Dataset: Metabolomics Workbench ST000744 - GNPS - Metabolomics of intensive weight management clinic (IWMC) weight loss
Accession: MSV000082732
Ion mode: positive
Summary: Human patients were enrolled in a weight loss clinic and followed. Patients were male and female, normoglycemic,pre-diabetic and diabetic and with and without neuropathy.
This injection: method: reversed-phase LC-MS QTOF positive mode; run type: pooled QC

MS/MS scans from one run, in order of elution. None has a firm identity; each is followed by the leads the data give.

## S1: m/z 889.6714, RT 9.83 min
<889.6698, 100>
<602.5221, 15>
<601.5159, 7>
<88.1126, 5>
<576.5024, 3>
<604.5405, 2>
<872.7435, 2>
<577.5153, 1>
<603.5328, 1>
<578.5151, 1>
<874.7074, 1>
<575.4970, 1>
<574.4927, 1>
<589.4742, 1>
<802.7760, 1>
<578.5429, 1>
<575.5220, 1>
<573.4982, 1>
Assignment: Best ion formula, uncertain: C55H94KO6+.

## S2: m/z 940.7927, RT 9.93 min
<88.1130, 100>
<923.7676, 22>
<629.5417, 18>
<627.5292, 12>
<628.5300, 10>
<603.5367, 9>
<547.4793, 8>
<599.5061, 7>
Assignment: Precursor loses NH3 to 923.7676. By mass alone: 88.1130 C5H14N+.

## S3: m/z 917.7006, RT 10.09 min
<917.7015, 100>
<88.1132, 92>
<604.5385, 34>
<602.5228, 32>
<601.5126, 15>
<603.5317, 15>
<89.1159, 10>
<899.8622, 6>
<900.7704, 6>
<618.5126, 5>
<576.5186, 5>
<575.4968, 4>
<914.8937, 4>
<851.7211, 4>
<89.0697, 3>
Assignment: The ion is C57H98KO6+. Another ion of the same compound would help confirm this.

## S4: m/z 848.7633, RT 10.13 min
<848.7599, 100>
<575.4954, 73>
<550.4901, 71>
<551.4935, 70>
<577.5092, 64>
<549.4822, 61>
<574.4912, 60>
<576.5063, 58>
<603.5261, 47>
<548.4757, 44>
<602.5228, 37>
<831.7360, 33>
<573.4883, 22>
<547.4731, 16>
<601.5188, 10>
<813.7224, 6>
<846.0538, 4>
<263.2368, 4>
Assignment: Precursor loses NH3 to 831.7360. The ion is C53H100NO6+. What was isolated is the M+2 isotope of that ion.

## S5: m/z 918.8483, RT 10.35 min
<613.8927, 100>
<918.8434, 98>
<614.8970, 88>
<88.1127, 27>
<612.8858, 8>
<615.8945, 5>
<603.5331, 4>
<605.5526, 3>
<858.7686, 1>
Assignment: Best ion formula, uncertain: C58H112NO6+. Much of the strong signal is not assigned to this ion.

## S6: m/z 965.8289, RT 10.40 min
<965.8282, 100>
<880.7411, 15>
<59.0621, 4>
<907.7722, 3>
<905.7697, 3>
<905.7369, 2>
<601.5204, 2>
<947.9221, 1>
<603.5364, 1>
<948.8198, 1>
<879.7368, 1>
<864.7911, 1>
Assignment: Best ion formula, uncertain: C61H109N2O6+. Another ion of the same compound would help confirm this.

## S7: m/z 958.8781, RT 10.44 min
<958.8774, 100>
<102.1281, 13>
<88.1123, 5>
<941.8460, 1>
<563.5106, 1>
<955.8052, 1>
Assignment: By mass alone: 102.1281 C6H16N+, 88.1123 C5H14N+.

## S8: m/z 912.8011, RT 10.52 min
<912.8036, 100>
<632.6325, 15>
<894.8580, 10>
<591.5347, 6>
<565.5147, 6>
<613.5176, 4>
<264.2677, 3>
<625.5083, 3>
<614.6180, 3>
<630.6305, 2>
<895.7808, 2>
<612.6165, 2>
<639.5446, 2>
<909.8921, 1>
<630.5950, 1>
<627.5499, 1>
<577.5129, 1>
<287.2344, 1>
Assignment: The ion is C58H106NO6+. Likely class: Glycerolipids. This scan alone may not settle the call.

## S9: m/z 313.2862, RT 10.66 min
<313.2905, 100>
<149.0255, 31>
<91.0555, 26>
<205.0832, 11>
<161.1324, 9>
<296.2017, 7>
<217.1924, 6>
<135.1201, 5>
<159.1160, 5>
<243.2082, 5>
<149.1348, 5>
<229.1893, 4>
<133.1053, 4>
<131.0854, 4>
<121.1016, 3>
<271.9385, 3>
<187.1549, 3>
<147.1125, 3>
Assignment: By mass alone: 159.1160 C12H15+, 147.1125 C6H15N2O2+, 121.1016 C9H13+.

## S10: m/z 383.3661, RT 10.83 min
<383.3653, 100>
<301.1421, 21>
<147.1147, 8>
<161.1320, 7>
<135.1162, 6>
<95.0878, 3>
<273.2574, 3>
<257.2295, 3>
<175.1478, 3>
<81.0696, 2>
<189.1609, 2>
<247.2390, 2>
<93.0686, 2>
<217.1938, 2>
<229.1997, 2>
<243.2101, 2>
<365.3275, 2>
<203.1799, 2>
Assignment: By mass alone: 161.1320 C12H17+, 135.1162 C10H15+, 81.0696 C6H9+.

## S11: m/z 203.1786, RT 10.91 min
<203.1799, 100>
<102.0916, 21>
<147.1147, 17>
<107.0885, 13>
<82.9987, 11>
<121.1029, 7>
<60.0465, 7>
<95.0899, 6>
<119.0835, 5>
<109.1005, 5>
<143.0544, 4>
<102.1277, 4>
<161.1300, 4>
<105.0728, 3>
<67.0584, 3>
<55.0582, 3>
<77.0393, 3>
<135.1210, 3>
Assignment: Precursor loses C4H8 to 147.1147. Best ion formula, uncertain: C15H23+. This scan alone may not settle the call.

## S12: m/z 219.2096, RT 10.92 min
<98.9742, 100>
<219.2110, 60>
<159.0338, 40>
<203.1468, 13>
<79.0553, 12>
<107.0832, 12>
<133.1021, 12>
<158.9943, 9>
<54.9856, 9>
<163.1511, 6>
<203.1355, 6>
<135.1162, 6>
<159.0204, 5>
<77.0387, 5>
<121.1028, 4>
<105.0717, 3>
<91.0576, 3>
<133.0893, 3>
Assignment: Best ion formula, uncertain: C16H27+. This spectrum alone may not be enough to confirm it. Much of the strong signal is not assigned to this ion.

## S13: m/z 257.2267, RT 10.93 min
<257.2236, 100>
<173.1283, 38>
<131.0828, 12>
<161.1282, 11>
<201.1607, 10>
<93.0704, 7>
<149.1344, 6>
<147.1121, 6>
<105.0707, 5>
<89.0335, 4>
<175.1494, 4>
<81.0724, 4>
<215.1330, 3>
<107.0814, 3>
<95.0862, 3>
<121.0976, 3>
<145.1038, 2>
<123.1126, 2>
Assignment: By mass alone: 105.0707 C8H9+, 95.0862 C7H11+, 93.0704 C7H9+.

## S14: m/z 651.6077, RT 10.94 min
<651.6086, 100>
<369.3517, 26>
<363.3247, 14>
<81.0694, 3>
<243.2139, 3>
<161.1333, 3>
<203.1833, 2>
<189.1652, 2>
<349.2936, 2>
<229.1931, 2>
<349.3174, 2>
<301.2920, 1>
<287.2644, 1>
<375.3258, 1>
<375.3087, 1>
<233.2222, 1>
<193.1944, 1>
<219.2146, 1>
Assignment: Candidate ion formulas, none certain: C45H79O2+ 0.83. The first would be C45H78O2 as [M+H]+. If C45H79O2+: fragment formulas: 369.3517 C27H45+, 363.3247 C24H43O2+, 81.0694 C6H9+.

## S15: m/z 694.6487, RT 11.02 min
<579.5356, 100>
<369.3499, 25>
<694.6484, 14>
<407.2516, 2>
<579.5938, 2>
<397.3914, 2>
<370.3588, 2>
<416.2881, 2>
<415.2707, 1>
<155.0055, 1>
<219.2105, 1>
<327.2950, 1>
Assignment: Best ion formula, uncertain: C47H84NO2+. Likely class: Steroids and steroid derivatives.
